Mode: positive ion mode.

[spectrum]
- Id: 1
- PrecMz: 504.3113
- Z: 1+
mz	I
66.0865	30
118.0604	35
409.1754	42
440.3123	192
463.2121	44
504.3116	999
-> Best ion formula, uncertain: C27H47NNaO4S+. This scan alone may not settle the call. tR 297 s.
Assigned peaks: m/z 504.3116 C27H47NNaO4S+ precursor | m/z 440.3123 C26H43NNaO3+ (CH4OS lost)

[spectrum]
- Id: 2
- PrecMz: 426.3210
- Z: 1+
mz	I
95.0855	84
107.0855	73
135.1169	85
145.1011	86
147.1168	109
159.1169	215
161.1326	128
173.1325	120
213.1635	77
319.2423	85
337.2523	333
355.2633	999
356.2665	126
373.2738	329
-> Likely Muricholic acid, CC(CCC(=O)O)C1CCC2C3C(O)C(O)C4CC(O)CCC4(C)C3CCC12C (C24H40O5, [M+NH4]+). Class: Steroids and steroid derivatives. tR 272 s.
Assigned peaks: m/z 373.2738 C24H37O3+ (2 H2O + NH3 lost) | m/z 355.2633 C24H35O2+ (H9NO3 lost) | m/z 337.2523 C24H33O+ (H11NO4 lost) | m/z 213.1635 C16H21+ | m/z 173.1325 C13H17+ | m/z 161.1326 C12H17+ | m/z 159.1169 C12H15+ | m/z 147.1168 C11H15+ | m/z 145.1011 C11H13+ | m/z 135.1169 C10H15+ | m/z 107.0855 C8H11+ | m/z 95.0855 C7H11+
Candidates for C24H40O5 [M+NH4]+, with the chance of each: Muricholic acid, CC(CCC(=O)O)C1CCC2C3C(O)C(O)C4CC(O)CCC4(C)C3CCC12C, p=73% | CC(CCC(=O)O)C1CCC2C3C(O)CC4CC(O)CCC4(C)C3C(O)CC12C, p=5% | not listed, p=22%

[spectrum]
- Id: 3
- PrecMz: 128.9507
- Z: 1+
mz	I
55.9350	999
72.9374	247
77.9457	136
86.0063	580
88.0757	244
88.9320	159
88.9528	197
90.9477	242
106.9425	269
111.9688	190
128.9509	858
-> Likely iron adduct ion: FeC2H3NO2+. tR 293 s.

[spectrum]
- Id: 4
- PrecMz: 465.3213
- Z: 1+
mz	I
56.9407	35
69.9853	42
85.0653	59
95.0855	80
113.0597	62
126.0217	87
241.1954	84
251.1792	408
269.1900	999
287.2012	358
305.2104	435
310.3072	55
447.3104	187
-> Ion C27H45O6+, likely [M+H]+ of C27H44O6; structure open. Class: Steroids and steroid derivatives. tR 289 s.
Assigned peaks: m/z 447.3104 C27H43O5+ (H2O lost) | m/z 305.2104 C19H29O3+ | m/z 287.2012 C19H27O2+ | m/z 251.1792 C19H23+ | m/z 241.1954 C18H25+ | m/z 113.0597 C6H9O2+ | m/z 95.0855 C7H11+ | m/z 85.0653 C5H9O+
Candidates for C27H44O6 [M+H]+, with the chance of each: atroviolacegenin, CC1C2C(CC3C4CC(O)C5CC(O)C(O)CC5(C)C4CCC32C)OC12CCC(CO)CO2, p=30% | not listed, p=70%

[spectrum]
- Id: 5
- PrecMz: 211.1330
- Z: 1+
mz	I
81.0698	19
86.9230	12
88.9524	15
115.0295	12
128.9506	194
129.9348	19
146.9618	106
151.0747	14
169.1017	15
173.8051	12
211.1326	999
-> Best ion formula, uncertain: C12H19O3+. This scan alone may not settle the call. tR 298 s.

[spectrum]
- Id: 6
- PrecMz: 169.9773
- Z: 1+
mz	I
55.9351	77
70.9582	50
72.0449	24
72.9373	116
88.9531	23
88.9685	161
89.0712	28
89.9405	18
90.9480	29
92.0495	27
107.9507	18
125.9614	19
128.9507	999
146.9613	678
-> Likely inorganic or metal-containing ion. tR 284 s.

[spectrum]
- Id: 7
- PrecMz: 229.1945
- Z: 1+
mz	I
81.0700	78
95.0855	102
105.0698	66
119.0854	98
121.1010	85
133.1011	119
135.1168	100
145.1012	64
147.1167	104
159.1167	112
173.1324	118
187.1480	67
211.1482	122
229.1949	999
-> Composition C17H25+; not identified further. tR 308 s.
Assigned peaks: m/z 229.1949 C17H25+ precursor | m/z 187.1480 C14H19+ (C3H6 lost) | m/z 173.1324 C13H17+ (C4H8 lost) | m/z 159.1167 C12H15+ (C5H10 lost) | m/z 147.1167 C11H15+ (C6H10 lost) | m/z 145.1012 C11H13+ (C6H12 lost) | m/z 135.1168 C10H15+ (C7H10 lost) | m/z 133.1011 C10H13+ (C7H12 lost) | m/z 121.1010 C9H13+ | m/z 119.0854 C9H11+ | m/z 105.0698 C8H9+ | m/z 95.0855 C7H11+ | m/z 81.0700 C6H9+

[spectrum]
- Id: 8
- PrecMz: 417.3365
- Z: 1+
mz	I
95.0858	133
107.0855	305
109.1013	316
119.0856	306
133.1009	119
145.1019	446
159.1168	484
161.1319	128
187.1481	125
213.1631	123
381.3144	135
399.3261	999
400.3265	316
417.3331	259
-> Ion C27H45O3+, likely [M+H-2H2O]+ of C27H48O5; structure open. Class: Steroids and steroid derivatives. tR 302 s.
Assigned peaks: m/z 417.3331 C27H45O3+ precursor | m/z 399.3261 C27H43O2+ (H2O lost) | m/z 381.3144 C27H41O+ (2 H2O lost) | m/z 213.1631 C16H21+ | m/z 187.1481 C14H19+ | m/z 161.1319 C12H17+ | m/z 159.1168 C12H15+ | m/z 145.1019 C11H13+ | m/z 133.1009 C10H13+ | m/z 119.0856 C9H11+ | m/z 109.1013 C8H13+ | m/z 107.0855 C8H11+ | m/z 95.0858 C7H11+
Candidates for C27H48O5 [M+H-2H2O]+, with the chance of each: CC(CO)CC(O)CC(C)C1CCC2C3C(O)CC4CC(O)CCC4(C)C3CC(O)C12C, p=6% | Latimerol, CC(CCCC(CO)CO)C1CCC2C3C(O)CC4CC(O)CCC4(C)C3CC(O)C12C, p=5% | 5beta-Bufol, CC(CCCC(C)(O)CO)C1CCC2C3C(O)CC4CC(O)CCC4(C)C3CC(O)C12C, p=4% | not listed, p=85%

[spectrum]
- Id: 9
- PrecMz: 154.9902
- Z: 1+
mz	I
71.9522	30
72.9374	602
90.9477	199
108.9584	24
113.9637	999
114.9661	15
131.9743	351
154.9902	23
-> Likely inorganic or metal-containing ion. tR 294 s.

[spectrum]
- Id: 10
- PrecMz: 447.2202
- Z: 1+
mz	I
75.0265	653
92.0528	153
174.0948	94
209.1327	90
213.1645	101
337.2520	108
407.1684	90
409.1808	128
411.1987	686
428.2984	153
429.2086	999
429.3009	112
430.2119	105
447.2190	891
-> Tentative formulas, best first: C25H35O5S+ (59% of fragment height). Neutral losses: 2 H2O to 411.1987. tR 308 s.

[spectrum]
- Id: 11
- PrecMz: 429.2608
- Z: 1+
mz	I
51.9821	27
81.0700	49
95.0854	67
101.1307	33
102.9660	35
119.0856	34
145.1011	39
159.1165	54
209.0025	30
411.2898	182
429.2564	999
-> By mass alone: 159.1165 C12H15+, 145.1011 C11H13+, 119.0856 C9H11+, 95.0854 C7H11+, 81.0700 C6H9+. tR 279 s.

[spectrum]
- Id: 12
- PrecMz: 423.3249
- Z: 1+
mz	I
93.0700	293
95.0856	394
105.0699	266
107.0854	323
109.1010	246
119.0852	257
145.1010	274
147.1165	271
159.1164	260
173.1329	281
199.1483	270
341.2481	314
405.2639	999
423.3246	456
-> Best ion formula, uncertain: C29H43O2+. This scan alone may not settle the call. tR 291 s.
Assigned peaks: m/z 423.3246 C29H43O2+ precursor | m/z 341.2481 C23H33O2+ (C6H10 lost) | m/z 199.1483 C15H19+ | m/z 173.1329 C13H17+ | m/z 159.1164 C12H15+ | m/z 147.1165 C11H15+ | m/z 145.1010 C11H13+ | m/z 119.0852 C9H11+ | m/z 109.1010 C8H13+ | m/z 107.0854 C8H11+ | m/z 105.0699 C8H9+ | m/z 95.0856 C7H11+ | m/z 93.0700 C7H9+

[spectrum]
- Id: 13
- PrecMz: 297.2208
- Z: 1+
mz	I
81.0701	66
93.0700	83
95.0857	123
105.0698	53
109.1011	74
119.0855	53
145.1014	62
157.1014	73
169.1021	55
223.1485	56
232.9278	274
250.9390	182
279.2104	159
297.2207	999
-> Best ion formula, uncertain: C21H29O+. tR 260 s.
Assigned peaks: m/z 297.2207 C21H29O+ precursor | m/z 279.2104 C21H27+ (H2O lost) | m/z 223.1485 C17H19+ (C4H10O lost) | m/z 169.1021 C13H13+ | m/z 157.1014 C12H13+ | m/z 145.1014 C11H13+ | m/z 119.0855 C9H11+ | m/z 109.1011 C8H13+ | m/z 105.0698 C8H9+ | m/z 95.0857 C7H11+ | m/z 93.0700 C7H9+ | m/z 81.0701 C6H9+
Candidates, with the chance of each: CC(=O)C1=CCC2C3=CC=C4CCCCC4(C)C3CCC12C as [M+H]+, p=15% | CC(=O)C1CCC2C3=CC=C4C=CCCC4(C)C3CCC12C as [M+H]+, p=8% | 17alpha-hydroxypregnenolone, CC(=O)C1(O)CCC2C3CC=C4CC(O)CCC4(C)C3CCC21C as [M+H-2H2O]+, p=6% | CC12C=CCC=C1CCC1C2=CCC2(C)C(CCO)=CCC12 as [M+H]+, p=4% | not listed, p=67%

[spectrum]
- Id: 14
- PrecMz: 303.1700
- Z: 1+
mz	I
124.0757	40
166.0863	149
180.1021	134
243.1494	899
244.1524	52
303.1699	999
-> Tentatively CCC1=C(C)C(=O)NC1=Cc1[nH]c(C)c(CCC(=O)O)c1C or a related isomer (C17H22N2O3, [M+H]+). Class: Tetrapyrroles and derivatives. tR 274 s.
Assigned peaks: m/z 303.1699 C17H23N2O3+ precursor | m/z 243.1494 C15H19N2O+ (C2H4O2 lost) | m/z 180.1021 C10H14NO2+ | m/z 166.0863 C9H12NO2+ | m/z 124.0757 C7H10NO+
Candidates for C17H22N2O3 [M+H]+, with the chance of each: CCC1=C(C)C(=O)NC1=Cc1[nH]c(C)c(CCC(=O)O)c1C, p=29% | CCC1=C(CC)C(=Cc2[nH]cc(CCC(=O)O)c2C)NC1=O, p=5% | CCC1=C(C)C(=O)NC1=Cc1cc(C)c(CCCC(=O)O)[nH]1, p=4% | not listed, p=62%

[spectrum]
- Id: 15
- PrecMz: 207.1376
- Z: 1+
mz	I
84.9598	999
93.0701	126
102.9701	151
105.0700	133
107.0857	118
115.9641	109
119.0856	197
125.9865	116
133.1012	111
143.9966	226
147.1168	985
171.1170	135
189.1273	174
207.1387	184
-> Composition C13H19O2+; not identified further. tR 309 s.
Assigned peaks: m/z 207.1387 C13H19O2+ precursor | m/z 189.1273 C13H17O+ (H2O lost) | m/z 171.1170 C13H15+ (2 H2O lost) | m/z 147.1168 C11H15+ (C2H4O2 lost) | m/z 133.1012 C10H13+ (C3H6O2 lost) | m/z 119.0856 C9H11+ (C4H8O2 lost) | m/z 107.0857 C8H11+ | m/z 105.0700 C8H9+ | m/z 93.0701 C7H9+

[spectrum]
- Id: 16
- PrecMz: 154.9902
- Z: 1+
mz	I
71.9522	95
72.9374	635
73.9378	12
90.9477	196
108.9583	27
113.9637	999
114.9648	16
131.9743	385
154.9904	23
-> Likely inorganic or metal-containing ion. tR 264 s.

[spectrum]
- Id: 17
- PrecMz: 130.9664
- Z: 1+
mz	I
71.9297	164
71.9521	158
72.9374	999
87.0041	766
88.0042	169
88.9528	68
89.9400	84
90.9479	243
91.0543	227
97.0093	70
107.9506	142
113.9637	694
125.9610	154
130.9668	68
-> Likely inorganic or metal-containing ion. tR 292 s.

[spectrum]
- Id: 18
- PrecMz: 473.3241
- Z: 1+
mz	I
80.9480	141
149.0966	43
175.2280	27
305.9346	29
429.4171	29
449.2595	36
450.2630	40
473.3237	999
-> Best ion formula, uncertain: C29H45O5+. This scan alone may not settle the call. tR 311 s.

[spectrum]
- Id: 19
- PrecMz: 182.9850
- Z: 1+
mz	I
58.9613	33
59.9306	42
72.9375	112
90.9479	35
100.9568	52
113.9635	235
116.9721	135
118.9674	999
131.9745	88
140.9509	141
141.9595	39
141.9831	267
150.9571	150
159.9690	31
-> Likely inorganic or metal-containing ion. tR 301 s.

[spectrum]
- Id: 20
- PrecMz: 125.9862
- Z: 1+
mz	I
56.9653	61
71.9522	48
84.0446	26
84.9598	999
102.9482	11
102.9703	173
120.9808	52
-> Likely calcium adduct ion: CaC3H4NO2+. tR 279 s.

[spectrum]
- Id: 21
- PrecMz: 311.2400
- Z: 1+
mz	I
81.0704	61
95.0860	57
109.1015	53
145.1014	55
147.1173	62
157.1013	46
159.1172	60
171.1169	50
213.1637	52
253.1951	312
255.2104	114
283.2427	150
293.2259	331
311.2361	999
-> By mass alone: 109.1015 C8H13+, 95.0860 C7H11+, 81.0704 C6H9+. tR 276 s.

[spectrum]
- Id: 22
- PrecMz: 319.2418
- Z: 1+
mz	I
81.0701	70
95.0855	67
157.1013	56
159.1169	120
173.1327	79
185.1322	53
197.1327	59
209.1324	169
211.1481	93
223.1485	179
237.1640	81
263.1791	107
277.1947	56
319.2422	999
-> Best ion formula, uncertain: C24H31+. tR 281 s.
Assigned peaks: m/z 319.2422 C24H31+ precursor | m/z 277.1947 C21H25+ (C3H6 lost) | m/z 263.1791 C20H23+ (C4H8 lost) | m/z 237.1640 C18H21+ (C6H10 lost) | m/z 223.1485 C17H19+ (C7H12 lost) | m/z 211.1481 C16H19+ | m/z 209.1324 C16H17+ | m/z 197.1327 C15H17+ | m/z 185.1322 C14H17+ | m/z 173.1327 C13H17+ | m/z 159.1169 C12H15+ | m/z 157.1013 C12H13+ | m/z 95.0855 C7H11+ | m/z 81.0701 C6H9+

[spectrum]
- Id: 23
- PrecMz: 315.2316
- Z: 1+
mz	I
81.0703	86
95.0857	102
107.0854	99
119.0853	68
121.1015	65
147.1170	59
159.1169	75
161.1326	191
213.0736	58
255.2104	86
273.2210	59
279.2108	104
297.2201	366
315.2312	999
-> Composition C21H31O2+; not identified further. tR 288 s.
Assigned peaks: m/z 315.2312 C21H31O2+ precursor | m/z 279.2108 C21H27+ (2 H2O lost) | m/z 273.2210 C19H29O+ (C2H2O lost) | m/z 255.2104 C19H27+ (C2H4O2 lost) | m/z 161.1326 C12H17+ | m/z 159.1169 C12H15+ | m/z 147.1170 C11H15+ | m/z 121.1015 C9H13+ | m/z 119.0853 C9H11+ | m/z 107.0854 C8H11+ | m/z 95.0857 C7H11+ | m/z 81.0703 C6H9+
Candidates, with the chance of each: 16-Dehydropregnenolone, CC(=O)C1=CCC2C3CC=C4CC(O)CCC4(C)C3CCC12C as [M+H]+, p=30% | Tetrahydrodeoxycortisol, CC12CCC(O)CC1CCC1C2CCC2(C)C1CCC2(O)C(=O)CO as [M+H-2H2O]+, p=10% | CC(=O)C12OC1CC1C3CCC4CC(O)CCC4(C)C3CCC12C as [M+H-H2O]+, p=9% | 5beta-dihydrodeoxycorticosterone, CC12CCC(=O)CC1CCC1C2CCC2(C)C(C(=O)CO)CCC12 as [M+H-H2O]+, p=8% | 17alpha-hydroxypregnenolone, CC(=O)C1(O)CCC2C3CC=C4CC(O)CCC4(C)C3CCC21C as [M+H-H2O]+, p=4% | not listed, p=39%

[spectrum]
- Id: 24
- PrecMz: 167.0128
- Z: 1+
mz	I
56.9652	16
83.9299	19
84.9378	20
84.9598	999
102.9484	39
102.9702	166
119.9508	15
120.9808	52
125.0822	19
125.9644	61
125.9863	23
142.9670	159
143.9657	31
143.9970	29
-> Likely inorganic or metal-containing ion. tR 287 s.

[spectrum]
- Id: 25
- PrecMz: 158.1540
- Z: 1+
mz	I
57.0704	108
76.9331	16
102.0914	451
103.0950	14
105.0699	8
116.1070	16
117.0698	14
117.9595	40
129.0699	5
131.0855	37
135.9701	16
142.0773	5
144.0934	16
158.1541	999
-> Ion C9H20NO+, likely [M+H]+ of C9H19NO; structure open. This scan alone may not settle the call. tR 276 s.
Assigned peaks: m/z 158.1541 C9H20NO+ precursor | m/z 102.0914 C5H12NO+ (C4H8 lost) | m/z 57.0704 C4H9+

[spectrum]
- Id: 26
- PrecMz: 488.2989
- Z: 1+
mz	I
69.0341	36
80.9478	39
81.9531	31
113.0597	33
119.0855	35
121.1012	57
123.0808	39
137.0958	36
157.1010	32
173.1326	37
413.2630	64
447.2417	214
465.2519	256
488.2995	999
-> Best ion formula, uncertain: C28H42NO6+. This scan alone may not settle the call. tR 271 s.

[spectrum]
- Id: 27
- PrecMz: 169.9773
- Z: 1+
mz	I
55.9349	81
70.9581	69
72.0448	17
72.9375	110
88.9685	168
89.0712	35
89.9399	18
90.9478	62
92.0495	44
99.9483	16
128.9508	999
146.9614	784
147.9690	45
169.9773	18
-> Likely inorganic or metal-containing ion. tR 311 s.

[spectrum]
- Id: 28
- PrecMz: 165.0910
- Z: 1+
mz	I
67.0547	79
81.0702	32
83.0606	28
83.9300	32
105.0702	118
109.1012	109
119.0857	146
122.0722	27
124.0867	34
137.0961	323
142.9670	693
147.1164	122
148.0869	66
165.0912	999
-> Composition C10H13O2+; not identified further. This scan alone may not settle the call. tR 275 s.

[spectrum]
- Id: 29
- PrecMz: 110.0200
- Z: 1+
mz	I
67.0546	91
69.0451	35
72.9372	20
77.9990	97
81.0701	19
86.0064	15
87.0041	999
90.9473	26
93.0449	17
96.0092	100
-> Likely magnesium adduct ion: MgC2H4N3O+. This scan alone may not settle the call. tR 291 s.

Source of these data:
Sample origin: Rattus
Mass spectrometer: Q Exactive
Preparation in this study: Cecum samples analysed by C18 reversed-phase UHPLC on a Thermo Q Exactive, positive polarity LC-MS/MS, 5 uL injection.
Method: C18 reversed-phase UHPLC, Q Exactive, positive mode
Material: cecum
Dataset: SEED - Rat Cecum
